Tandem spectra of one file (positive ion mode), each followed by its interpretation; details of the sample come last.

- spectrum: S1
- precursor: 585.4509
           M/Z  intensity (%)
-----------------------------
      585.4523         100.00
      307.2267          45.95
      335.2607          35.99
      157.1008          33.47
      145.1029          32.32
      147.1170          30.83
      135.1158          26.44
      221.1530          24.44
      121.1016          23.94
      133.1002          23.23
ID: Ion formula probably C37H61O5+. Observed at 9.2 min.
Annotated peaks: 121.1016: C9H13+ | 147.1170: C11H15+ | 157.1008: C12H13+ | 221.1530: C14H21O2+ | 307.2267: C19H31O3+ | 585.4523: C37H61O5+ precursor

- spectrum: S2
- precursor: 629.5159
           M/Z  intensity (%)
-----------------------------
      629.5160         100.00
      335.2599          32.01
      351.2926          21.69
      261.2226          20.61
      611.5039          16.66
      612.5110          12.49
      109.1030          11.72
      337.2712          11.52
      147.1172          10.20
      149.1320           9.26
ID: Ion formula probably C40H69O5+. Observed at 10.7 min.

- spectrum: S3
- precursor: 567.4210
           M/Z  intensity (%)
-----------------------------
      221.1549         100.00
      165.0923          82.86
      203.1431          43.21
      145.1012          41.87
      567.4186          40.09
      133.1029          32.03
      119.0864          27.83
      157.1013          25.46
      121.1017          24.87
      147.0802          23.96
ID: Ion formula C40H55O2+; adduct and structure open. This scan alone may not settle the call. Observed at 9.4 min.

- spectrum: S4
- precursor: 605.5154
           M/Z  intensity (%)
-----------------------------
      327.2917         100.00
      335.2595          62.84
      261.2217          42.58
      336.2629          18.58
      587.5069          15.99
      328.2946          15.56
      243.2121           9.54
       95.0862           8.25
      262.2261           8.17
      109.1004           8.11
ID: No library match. No formula scored well. By mass alone: 95.0862 C7H11+. Observed at 10.4 min.

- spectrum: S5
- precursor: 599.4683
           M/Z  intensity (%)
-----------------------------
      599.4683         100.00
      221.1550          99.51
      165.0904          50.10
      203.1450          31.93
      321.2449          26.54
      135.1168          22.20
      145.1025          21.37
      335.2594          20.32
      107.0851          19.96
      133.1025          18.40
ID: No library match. No formula scored well. By mass alone: 135.1168 C10H15+, 107.0851 C8H11+. Observed at 9.4 min.

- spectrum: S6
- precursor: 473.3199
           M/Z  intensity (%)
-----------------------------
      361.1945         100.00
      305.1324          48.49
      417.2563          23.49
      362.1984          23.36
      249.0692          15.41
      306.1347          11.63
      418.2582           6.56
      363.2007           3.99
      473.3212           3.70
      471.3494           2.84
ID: Ion C29H46O3P+, likely [M+H]+ of C29H45O3P; structure open. Observed at 9.8 min.

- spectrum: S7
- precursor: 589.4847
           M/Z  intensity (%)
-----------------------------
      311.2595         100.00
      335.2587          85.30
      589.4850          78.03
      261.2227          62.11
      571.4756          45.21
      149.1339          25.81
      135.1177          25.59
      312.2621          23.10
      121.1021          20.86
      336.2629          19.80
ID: Ion formula C37H65O5+; adduct and structure open. Observed at 9.8 min.

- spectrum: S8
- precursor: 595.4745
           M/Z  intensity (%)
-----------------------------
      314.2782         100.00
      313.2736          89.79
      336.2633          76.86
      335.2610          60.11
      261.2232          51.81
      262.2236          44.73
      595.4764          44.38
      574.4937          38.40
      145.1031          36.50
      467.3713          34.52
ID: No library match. No formula scored well. Observed at 10.2 min.

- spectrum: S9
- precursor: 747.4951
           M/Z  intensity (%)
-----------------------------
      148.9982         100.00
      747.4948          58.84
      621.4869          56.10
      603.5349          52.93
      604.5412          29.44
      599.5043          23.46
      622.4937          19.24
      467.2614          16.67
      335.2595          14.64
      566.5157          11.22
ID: Ion C41H73NaO8P+, likely [M+Na]+ of C41H73O8P; structure open. Likely class: Glycerophospholipids. Observed at 9.9 min.
Possible structures for C41H73O8P [M+Na]+ (probability): CCCCCC=CCC=CCCCCCCCC(=O)OCC(COP(=O)(O)OCC)OC(=O)CCCCCCCC=CCC=CCCCCC: 0.30 | CCCC=CCC=CCCCCCCCC(=O)OCC(COP(=O)(O)OCC)OC(=O)CCCCCCCCCC=CCC=CCCCCC: 0.12 | CCC=CCC=CCC=CCC=CCCC(=O)OC(COC(=O)CCCCCCCCCCCCCCCCCCC)COP(=O)(O)OCC: 0.05 | CCCCC=CCC=CCCCCCCCC(=O)OCC(COP(=O)(O)OCC)OC(=O)CCCCCCCC=CCC=CCCCCCC: 0.04 | none of these: 0.49
Annotated peaks: 148.9982: C2H7NaO4P+ | 335.2595: C21H35O3+ | 599.5043: C39H67O4+ | 603.5349: C39H71O4+ | 747.4948: C41H73NaO8P+ precursor

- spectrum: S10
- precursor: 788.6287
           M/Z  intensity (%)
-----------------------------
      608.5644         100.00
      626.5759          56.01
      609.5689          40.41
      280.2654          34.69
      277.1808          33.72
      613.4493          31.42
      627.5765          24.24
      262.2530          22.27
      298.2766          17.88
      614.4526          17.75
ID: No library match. No formula scored well. Neutral losses: C6H10O5 to 626.5759, C6H12O6 to 608.5644. Observed at 10.8 min.

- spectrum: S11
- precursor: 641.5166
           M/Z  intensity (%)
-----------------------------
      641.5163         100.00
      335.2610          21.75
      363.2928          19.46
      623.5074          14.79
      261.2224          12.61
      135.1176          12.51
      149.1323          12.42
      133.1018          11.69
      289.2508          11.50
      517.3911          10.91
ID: Ion formula C41H69O5+; adduct and structure open. Observed at 10.1 min.

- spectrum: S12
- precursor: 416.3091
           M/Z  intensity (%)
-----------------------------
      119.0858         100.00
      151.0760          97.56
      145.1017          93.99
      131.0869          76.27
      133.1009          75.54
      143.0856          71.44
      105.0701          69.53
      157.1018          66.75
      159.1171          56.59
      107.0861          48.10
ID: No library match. No formula scored well. By mass alone: 159.1171 C12H15+, 157.1018 C12H13+, 151.0760 C9H11O2+, 145.1017 C11H13+, 143.0856 C11H11+, 133.1009 C10H13+, 119.0858 C9H11+, 107.0861 C8H11+, 105.0701 C8H9+. Observed at 10.4 min.

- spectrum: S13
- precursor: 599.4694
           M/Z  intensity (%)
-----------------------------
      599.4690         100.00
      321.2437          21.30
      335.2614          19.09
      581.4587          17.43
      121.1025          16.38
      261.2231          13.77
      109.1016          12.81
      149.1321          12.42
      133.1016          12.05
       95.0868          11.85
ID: Ion formula probably C38H63O5+. Observed at 10.0 min.
Annotated peaks: 109.1016: C8H13+ | 133.1016: C10H13+ | 149.1321: C11H17+ | 321.2437: C20H33O3+ | 581.4587: C38H61O4+ (loss of H2O) | 599.4690: C38H63O5+ precursor

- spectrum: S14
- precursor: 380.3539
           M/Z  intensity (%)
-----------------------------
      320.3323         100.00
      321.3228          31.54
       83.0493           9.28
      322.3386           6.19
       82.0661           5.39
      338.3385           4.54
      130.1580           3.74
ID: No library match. No formula scored well. Neutral losses: C2H4O2 to 320.3323. By mass alone: 83.0493 C5H7O+. Observed at 9.7 min.

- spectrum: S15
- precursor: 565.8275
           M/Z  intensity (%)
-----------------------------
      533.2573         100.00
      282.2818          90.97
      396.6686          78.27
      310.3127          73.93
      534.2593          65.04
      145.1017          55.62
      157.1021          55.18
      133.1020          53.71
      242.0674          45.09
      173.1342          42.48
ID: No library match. No formula scored well. By mass alone: 145.1017 C11H13+. Observed at 10.8 min.

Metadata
Source given for the study: food metagenome
MS platform: maXis
Study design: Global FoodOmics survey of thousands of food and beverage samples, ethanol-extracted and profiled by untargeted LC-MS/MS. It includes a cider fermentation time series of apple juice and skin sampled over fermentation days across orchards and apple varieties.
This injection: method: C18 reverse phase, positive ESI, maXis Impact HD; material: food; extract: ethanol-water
Study: GFOP - Food - Plate1-26;28
